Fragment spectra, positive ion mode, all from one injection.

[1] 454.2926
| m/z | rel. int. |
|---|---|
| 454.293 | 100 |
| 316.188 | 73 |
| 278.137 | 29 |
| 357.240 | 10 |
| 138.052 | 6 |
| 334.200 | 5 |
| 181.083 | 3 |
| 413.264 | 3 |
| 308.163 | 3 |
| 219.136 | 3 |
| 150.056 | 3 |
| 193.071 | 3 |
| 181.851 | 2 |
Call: The ion is C26H41NNaO4+. Another ion of the same compound would help confirm this. RT 446 s.

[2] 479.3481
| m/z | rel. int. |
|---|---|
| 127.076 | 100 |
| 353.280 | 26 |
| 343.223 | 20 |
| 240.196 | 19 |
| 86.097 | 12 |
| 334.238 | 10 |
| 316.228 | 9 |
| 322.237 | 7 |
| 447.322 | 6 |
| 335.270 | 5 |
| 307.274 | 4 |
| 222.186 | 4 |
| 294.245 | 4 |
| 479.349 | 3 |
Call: Fragments with one fitting formula: 127.076 C7H11O2+, 86.097 C5H12N+. RT 398 s.

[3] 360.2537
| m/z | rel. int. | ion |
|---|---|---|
| 119.086 | 100 | C9H11+ |
| 133.101 | 70 | C10H13+ |
| 360.254 | 61 | precursor |
| 229.159 | 47 | C16H21O+ (C6H13NO2 lost) |
| 86.097 | 39 | C5H12N+ |
| 105.070 | 36 | C8H9+ |
| 93.070 | 34 | C7H9+ |
| 91.055 | 33 | C7H7+ |
| 145.101 | 31 | C11H13+ |
| 201.164 | 29 | C15H21+ (C7H13NO3 lost) |
| 131.086 | 23 | C10H11+ |
| 147.080 | 21 | C10H11O+ |
| 121.101 | 18 | C9H13+ |
| 79.055 | 18 | C6H7+ |
| 95.086 | 18 | C7H11+ |
| 187.112 | 18 | C13H15O+ (C9H19NO2 lost) |
| 132.102 | 17 | C6H14NO2+ |
| 173.133 | 17 | C13H17+ (C9H17NO3 lost) |
| 173.096 | 17 | C12H13O+ (C10H21NO2 lost) |
| 159.117 | 16 | C12H15+ |
| 121.065 | 16 | C8H9O+ |
| 107.086 | 16 | C8H11+ |
| 147.117 | 16 | C11H15+ |
| 159.081 | 15 | C11H11O+ |
| 81.071 | 13 | C6H9+ |
| 211.149 | 12 | C16H19+ (C6H15NO3 lost) |
| 169.102 | 11 | C13H13+ (C9H21NO3 lost) |
| 117.070 | 10 | C9H9+ |
Call: Likely formula C22H33NO3 ([M+H]+, ion C22H34NO3+). Estimated probability 0.71. RT 419 s.

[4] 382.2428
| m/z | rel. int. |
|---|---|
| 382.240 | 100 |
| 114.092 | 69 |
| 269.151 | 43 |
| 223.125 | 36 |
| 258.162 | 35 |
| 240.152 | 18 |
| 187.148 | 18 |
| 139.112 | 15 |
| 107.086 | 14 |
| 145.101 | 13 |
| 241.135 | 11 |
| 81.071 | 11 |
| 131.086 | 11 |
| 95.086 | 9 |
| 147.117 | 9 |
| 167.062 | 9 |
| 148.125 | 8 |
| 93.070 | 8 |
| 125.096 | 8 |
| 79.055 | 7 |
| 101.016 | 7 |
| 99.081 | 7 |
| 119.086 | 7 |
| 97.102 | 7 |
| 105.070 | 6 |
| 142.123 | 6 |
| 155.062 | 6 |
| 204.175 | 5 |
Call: Fragments with one fitting formula: 145.101 C11H13+, 142.123 C8H16NO+, 139.112 C9H15O+, 131.086 C10H11+, 125.096 C8H13O+, 119.086 C9H11+, 114.092 C6H12NO+, 107.086 C8H11+, 105.070 C8H9+, 99.081 C6H11O+, 97.102 C7H13+, 95.086 C7H11+, 93.070 C7H9+, 81.071 C6H9+, 79.055 C6H7+. RT 420 s.

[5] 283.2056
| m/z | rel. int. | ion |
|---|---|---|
| 283.205 | 100 | precursor |
| 265.195 | 51 |  |
| 199.148 | 20 | C15H19+ (C5H8O lost) |
| 223.149 | 16 | C17H19+ (C3H8O lost) |
| 209.133 | 16 | C16H17+ (C4H10O lost) |
| 181.101 | 14 | C14H13+ (C6H14O lost) |
| 157.101 | 14 | C12H13+ (C8H14O lost) |
| 239.180 | 13 | C18H23+ (C2H4O lost) |
| 185.133 | 10 | C14H17+ (C6H10O lost) |
| 201.127 | 10 | C14H17O+ (C6H10 lost) |
| 187.112 | 10 | C13H15O+ (C7H12 lost) |
| 227.144 | 10 | C16H19O+ (C4H8 lost) |
| 197.133 | 8 | C15H17+ (C5H10O lost) |
| 183.116 | 7 |  |
| 241.159 | 7 | C17H21O+ (C3H6 lost) |
| 129.070 | 7 | C10H9+ (C10H18O lost) |
| 237.164 | 7 | C18H21+ (C2H6O lost) |
| 145.102 | 6 | C11H13+ (C9H14O lost) |
| 155.086 | 6 | C12H11+ (C8H16O lost) |
| 167.088 | 6 |  |
| 109.102 | 6 | C8H13+ (C12H14O lost) |
| 173.133 | 5 | C13H17+ (C7H10O lost) |
| 89.060 | 5 |  |
| 171.116 | 5 |  |
| 219.162 | 5 |  |
| 77.042 | 4 |  |
| 169.101 | 4 | C13H13+ (C7H14O lost) |
Call: The ion is C20H27O+. Estimated probability 1.00. RT 456 s.

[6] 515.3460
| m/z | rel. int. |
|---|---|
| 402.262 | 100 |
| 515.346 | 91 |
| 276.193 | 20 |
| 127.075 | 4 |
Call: The ion is C28H48N2NaO5+. Another ion of the same compound would help confirm this. RT 445 s.

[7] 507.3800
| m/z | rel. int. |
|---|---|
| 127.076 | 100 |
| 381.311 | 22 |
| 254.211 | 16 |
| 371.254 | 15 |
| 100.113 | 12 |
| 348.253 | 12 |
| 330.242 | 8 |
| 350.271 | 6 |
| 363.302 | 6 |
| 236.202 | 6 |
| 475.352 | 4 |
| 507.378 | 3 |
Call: Fragments with one fitting formula: 127.076 C7H11O2+, 100.113 C6H14N+. RT 450 s.

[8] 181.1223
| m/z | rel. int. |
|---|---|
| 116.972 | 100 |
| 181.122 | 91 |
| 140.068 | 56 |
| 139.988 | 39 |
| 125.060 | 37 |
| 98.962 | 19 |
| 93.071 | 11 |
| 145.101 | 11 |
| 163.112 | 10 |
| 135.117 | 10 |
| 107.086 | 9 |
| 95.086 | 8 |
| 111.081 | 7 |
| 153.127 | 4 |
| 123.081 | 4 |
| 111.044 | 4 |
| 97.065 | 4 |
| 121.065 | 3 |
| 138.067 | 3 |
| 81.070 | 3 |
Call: The ion is C11H17O2+. This scan alone may not settle the call. Much of the strong signal is not assigned to this ion. RT 405 s.

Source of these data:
Organism: Stachytarpheta cayennensis
Acquired on: Q Exactive
Preparation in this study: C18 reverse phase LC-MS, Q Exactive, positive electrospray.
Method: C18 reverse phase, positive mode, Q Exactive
Extract: methanol-water (4:1)
Material: plant
Latitude and longitude as deposited: 21.64 N, 158.07 W
Study: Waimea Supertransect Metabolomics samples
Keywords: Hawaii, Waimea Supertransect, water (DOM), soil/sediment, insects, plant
